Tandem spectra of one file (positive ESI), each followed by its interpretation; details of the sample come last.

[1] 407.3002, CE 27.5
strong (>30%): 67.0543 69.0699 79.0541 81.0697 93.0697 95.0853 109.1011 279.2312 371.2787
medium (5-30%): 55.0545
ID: Tentatively the lipid MG 18:0;O3 (C21H42O7, [M+H]+).
Peaks:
- 55.0545: C4H7+
- 67.0543: C5H7+
- 69.0699: C5H9+
- 79.0541: C6H7+
- 81.0697: C6H9+
- 93.0697: C7H9+
- 95.0853: C7H11+
- 109.1011: C8H13+
- 279.2312: C18H31O2+
- 371.2787: C21H39O5+ (2 H2O lost)

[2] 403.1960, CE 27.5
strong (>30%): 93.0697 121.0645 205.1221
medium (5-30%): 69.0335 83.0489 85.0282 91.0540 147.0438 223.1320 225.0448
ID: Likely formula C19H30O9 ([M+H]+, ion C19H31O9+).
Peaks:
- 69.0335: C4H5O+
- 83.0489: C5H7O+
- 85.0282: C4H5O2+
- 91.0540: C7H7+
- 93.0697: C7H9+
- 121.0645: C8H9O+
- 147.0438: C9H7O2+
- 205.1221: C13H17O2+
- 223.1320: C13H19O3+

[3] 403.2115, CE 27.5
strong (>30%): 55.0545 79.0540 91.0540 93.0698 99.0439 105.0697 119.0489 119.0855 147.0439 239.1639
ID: Best ion formula, uncertain: C23H31O6+.
Peaks:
- 55.0545: C4H7+
- 79.0540: C6H7+
- 91.0540: C7H7+
- 93.0698: C7H9+
- 99.0439: C5H7O2+
- 105.0697: C8H9+
- 119.0489: C8H7O+
- 119.0855: C9H11+
- 147.0439: C9H7O2+
- 239.1639: C14H23O3+

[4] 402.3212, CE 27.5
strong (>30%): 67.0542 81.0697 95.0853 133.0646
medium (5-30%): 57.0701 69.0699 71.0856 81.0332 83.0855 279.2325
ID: Likely formula C22H40O5 ([M+NH4]+, ion C22H44NO5+).
Peaks:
- 57.0701: C4H9+
- 67.0542: C5H7+
- 69.0699: C5H9+
- 71.0856: C5H11+
- 81.0332: C5H5O+
- 81.0697: C6H9+
- 83.0855: C6H11+
- 95.0853: C7H11+
- 133.0646: C9H9O+

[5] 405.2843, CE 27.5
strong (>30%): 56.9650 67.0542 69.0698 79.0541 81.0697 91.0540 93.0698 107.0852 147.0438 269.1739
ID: Candidate ion formulas, none certain: C21H41O7+ (score 0.68, explains 84%). If right, neutral C21H40O7, [M+H]+. If C21H41O7+: peaks explained: 147.0438 C9H7O2+, 107.0852 C8H11+, 93.0698 C7H9+, 91.0540 C7H7+, 81.0697 C6H9+, 79.0541 C6H7+, 69.0698 C5H9+, 67.0542 C5H7+.

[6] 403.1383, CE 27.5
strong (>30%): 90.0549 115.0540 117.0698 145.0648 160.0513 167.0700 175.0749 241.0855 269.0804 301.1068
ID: Likely formula C21H22O8 ([M+H]+, ion C21H23O8+).
Peaks:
- 115.0540: C9H7+
- 117.0698: C9H9+
- 145.0648: C10H9O+
- 160.0513: C10H8O2+•
- 167.0700: C9H11O3+
- 175.0749: C11H11O2+
- 241.0855: C15H13O3+
- 269.0804: C16H13O4+
- 301.1068: C17H17O5+

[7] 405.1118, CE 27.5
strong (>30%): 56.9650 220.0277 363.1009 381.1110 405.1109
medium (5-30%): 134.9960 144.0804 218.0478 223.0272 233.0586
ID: Mass differences fit C2H2O to 363.1009. Fragments with one fitting formula: 144.0804 C10H10N+.

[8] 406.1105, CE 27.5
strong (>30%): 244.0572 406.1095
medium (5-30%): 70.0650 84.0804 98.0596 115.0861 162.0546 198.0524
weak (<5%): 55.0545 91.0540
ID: Mass differences fit C6H10O5 to 244.0572. Fragments with one fitting formula: 115.0861 C5H11N2O+, 98.0596 C5H8NO+, 91.0540 C7H7+, 84.0804 C5H10N+, 70.0650 C4H8N+, 55.0545 C4H7+. Often a marker: 70.0650 (proline immonium); isomers are possible.

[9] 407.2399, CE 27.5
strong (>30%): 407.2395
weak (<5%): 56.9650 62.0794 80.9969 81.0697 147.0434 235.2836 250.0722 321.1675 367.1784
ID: Best ion formula, uncertain: C21H36NaO6+.
Peaks:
- 80.9969: C4HO2+
- 81.0697: C6H9+
- 147.0434: C9H7O2+
- 321.1675: C16H26NaO5+ (C5H10O lost)
- 407.2395: C21H36NaO6+ precursor

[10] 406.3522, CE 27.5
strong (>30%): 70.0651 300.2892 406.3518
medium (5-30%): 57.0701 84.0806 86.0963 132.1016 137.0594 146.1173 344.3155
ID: [M+H]+ of C22H47NO5; a weak lead is CCCCCCCCCCCCN(CCOCCO)CCOCCOCCO or something close to it. Class: Organonitrogen compounds.
Peaks:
- 57.0701: C4H9+
- 70.0651: C4H8N+
- 84.0806: C5H10N+
- 86.0963: C5H12N+
- 132.1016: C6H14NO2+
- 137.0594: C8H9O2+
- 146.1173: C7H16NO2+
- 300.2892: C18H38NO2+
- 344.3155: C20H42NO3+ (C2H6O2 lost)
- 406.3518: C22H48NO5+ precursor
Chance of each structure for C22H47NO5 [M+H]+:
- CCCCCCCCCCCCN(CCOCCO)CCOCCOCCO: 0.69
- CCCCCCCCCCCCN(CCO)CCOCCOCCOCCO: 0.03
- other: 0.28

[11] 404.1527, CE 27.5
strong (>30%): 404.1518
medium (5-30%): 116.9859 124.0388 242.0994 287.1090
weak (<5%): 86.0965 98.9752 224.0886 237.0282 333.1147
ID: Best ion formula, uncertain: C15H27NNaO10+.
Peaks:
- 86.0965: C5H12N+
- 124.0388: C6H6NO2+
- 224.0886: C9H15NNaO4+
- 242.0994: C9H17NNaO5+
- 287.1090: C11H20NaO7+
- 333.1147: C12H22NaO9+ (C3H5NO lost)
- 404.1518: C15H27NNaO10+ precursor
Chance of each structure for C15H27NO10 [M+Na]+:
- CC(=O)NC1C(C)OC(CO)C(O)C1OC1OC(CO)C(O)C(O)C1O: 0.10
- CC(=O)NC1C(C)OC(CO)C(OC2OC(CO)C(O)C(O)C2O)C1O: 0.07
- CC(C)(COC1OC(CO)C(O)C(O)C1O)C(O)C(=O)NCCC(=O)O: 0.04
- other: 0.79

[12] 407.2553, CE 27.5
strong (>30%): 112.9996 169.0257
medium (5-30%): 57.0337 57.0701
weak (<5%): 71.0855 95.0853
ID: Likely formula C20H39O6P ([M+H]+, ion C20H40O6P+).
Peaks:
- 57.0337: C3H5O+
- 57.0701: C4H9+
- 71.0855: C5H11+
- 95.0853: C7H11+
- 112.9996: CH6O4P+
- 169.0257: C4H10O5P+
Chance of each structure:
- CCCCCCCCCCCCCCCC(=O)OCC1COP(=O)(OC)O1 as [M+H]+ (in silico): 0.16
- CCCCCCCCCCCCCCCC(=O)OCC(O)COP(=O)(O)OC as [M+H-H2O]+: 0.09
- other: 0.75

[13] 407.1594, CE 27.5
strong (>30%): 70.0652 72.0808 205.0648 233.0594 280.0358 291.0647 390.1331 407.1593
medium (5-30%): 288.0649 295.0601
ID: Best ion formula, uncertain: C23H23N2O5+.
Peaks:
- 70.0652: C4H8N+
- 72.0808: C4H10N+
- 205.0648: C15H9O+
- 233.0594: C16H9O2+
- 288.0649: C18H10NO3+
- 291.0647: C18H11O4+
- 295.0601: C17H11O5+
- 390.1331: C23H20NO5+ (NH3 lost)
- 407.1593: C23H23N2O5+ precursor

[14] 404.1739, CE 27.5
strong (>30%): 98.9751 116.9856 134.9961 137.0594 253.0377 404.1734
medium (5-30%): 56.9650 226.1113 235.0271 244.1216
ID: No annotation.

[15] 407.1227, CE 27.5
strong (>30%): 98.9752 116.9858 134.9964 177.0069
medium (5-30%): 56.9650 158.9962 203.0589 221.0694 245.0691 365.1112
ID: Mass differences fit C2H2O to 365.1112, C6H10O5 to 245.0691.

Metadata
Source given for the study: Zea mays
Instrument: Q Exactive
Data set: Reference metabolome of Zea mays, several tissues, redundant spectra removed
